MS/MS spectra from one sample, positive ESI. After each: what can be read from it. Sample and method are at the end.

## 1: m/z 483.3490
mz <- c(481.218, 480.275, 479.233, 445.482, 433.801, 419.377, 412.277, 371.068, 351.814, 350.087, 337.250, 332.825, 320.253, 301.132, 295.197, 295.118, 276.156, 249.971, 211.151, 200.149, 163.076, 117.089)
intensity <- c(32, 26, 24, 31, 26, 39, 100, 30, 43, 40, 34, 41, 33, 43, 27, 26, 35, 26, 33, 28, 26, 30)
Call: Best ion formula, uncertain: C26H47N2O6+. This scan alone may not settle the call. Much of the strong signal is not assigned to this ion. Observed at 5.0 min.

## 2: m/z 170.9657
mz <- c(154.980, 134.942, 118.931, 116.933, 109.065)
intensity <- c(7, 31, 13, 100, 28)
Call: Likely inorganic or metal-containing ion. This scan alone may not settle the call. Observed at 1.2 min.

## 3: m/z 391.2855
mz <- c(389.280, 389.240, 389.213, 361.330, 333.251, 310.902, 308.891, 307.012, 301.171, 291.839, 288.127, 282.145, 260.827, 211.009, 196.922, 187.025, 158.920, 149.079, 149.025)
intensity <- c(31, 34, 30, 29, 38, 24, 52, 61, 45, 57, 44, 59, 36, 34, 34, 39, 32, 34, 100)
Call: Best ion formula, uncertain: C24H39O4+. This scan alone may not settle the call. Much of the strong signal is not assigned to this ion. Observed at 13.8 min.

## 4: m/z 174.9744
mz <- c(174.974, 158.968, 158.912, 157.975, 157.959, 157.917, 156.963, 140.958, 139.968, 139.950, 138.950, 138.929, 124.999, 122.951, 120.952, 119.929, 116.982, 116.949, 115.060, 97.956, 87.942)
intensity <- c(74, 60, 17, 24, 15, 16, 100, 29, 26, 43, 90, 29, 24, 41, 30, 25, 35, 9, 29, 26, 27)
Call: Likely inorganic or metal-containing ion. This scan alone may not settle the call. Observed at 2.9 min.

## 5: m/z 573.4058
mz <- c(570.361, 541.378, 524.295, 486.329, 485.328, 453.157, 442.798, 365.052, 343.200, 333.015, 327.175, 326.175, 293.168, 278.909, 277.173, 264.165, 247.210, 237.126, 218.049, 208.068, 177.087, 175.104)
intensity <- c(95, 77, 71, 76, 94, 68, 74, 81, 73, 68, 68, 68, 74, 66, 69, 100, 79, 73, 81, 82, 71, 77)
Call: Best ion formula, uncertain: C31H57O9+. This ion alone may not settle the call. Much of the strong signal is not assigned to this ion. Observed at 7.1 min.

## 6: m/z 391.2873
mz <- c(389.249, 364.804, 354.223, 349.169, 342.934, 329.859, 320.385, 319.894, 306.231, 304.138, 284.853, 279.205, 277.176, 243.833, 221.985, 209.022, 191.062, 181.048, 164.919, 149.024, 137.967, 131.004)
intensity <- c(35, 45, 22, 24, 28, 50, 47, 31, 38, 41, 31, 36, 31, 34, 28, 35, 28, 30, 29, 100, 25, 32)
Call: Best ion formula, uncertain: C24H39O4+. This scan alone may not settle the call. Much of the strong signal is not assigned to this ion. Observed at 13.7 min.

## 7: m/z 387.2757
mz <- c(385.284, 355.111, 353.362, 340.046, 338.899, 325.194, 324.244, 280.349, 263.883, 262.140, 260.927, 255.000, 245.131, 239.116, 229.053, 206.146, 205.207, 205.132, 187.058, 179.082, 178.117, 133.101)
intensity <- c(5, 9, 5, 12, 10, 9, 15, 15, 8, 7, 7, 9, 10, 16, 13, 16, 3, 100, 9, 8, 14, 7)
ion <- c(NA, NA, NA, NA, NA, NA, "C19H31N3Na+ (loss of CH5NO2)", NA, NA, NA, NA, NA, NA, NA, NA, NA, NA, NA, "C7H8N4NaO+", NA, NA, "C10H13+")
Call: The ion is C20H36N4NaO2+. This scan alone may not settle the call. Observed at 4.1 min.

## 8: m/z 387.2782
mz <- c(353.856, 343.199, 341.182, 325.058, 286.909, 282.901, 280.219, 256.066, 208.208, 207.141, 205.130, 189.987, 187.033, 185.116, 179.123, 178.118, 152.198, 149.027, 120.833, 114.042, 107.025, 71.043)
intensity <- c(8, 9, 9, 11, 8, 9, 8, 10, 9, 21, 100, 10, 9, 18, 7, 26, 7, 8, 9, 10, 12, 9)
ion <- c(NA, NA, NA, NA, NA, NA, NA, NA, "C14H26N+", NA, "C10H18N2NaO+", NA, NA, NA, NA, NA, NA, NA, NA, NA, "C5H3N2O+", NA)
Call: The ion is C20H36N4NaO2+. This scan alone may not settle the call. Observed at 4.1 min.

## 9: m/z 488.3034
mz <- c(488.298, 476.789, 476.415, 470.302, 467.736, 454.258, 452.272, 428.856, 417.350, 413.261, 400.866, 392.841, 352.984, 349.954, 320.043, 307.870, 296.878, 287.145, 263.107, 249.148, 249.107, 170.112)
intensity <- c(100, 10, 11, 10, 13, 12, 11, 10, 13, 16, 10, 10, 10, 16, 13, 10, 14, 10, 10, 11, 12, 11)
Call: Best ion formula, uncertain: C26H43NNaO6+. This ion alone may not settle the call. Observed at 4.8 min.

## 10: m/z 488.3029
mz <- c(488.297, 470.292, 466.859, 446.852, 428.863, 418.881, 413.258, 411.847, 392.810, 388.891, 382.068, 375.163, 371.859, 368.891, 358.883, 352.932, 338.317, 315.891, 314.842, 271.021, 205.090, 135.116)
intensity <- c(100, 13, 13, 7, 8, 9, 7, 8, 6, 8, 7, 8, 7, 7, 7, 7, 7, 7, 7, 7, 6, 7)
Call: Best ion formula, uncertain: C26H43NNaO6+. This ion alone may not settle the call. Observed at 4.8 min.

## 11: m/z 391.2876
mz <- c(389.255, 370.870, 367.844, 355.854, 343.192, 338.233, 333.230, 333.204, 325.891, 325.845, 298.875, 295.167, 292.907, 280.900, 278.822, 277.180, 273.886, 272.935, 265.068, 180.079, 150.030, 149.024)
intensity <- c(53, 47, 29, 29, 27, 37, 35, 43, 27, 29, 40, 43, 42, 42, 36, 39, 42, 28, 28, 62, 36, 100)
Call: Best ion formula, uncertain: C24H39O4+. This scan alone may not settle the call. Much of the strong signal is not assigned to this ion. Observed at 13.7 min.

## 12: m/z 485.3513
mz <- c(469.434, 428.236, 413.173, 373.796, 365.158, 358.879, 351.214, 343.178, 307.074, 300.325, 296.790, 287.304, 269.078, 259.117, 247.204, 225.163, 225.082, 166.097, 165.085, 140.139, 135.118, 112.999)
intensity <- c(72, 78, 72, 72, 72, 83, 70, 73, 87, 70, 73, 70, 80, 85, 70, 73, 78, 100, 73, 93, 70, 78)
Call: Best ion formula, uncertain: C27H49O7+. This ion alone may not settle the call. Much of the strong signal is not assigned to this ion. Observed at 7.2 min.

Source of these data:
Listed for the study as a whole: Acropora, Porites
MS platform: maXis
Preparation in this study: Tissue discs extracted in 70% methanol/30% water; Bruker maXis qTOF, water-acetonitrile gradient with 0.1% formic acid, 0.5 ml/min, positive mode data-dependent MS/MS.
Sample metadata: setting: Malden island; material: coral or algae tissue disc; method: maXis qTOF positive mode; transect sample: E; extract: 70% methanol
Dataset: Southern Line Islands Coral Interactions metabolome
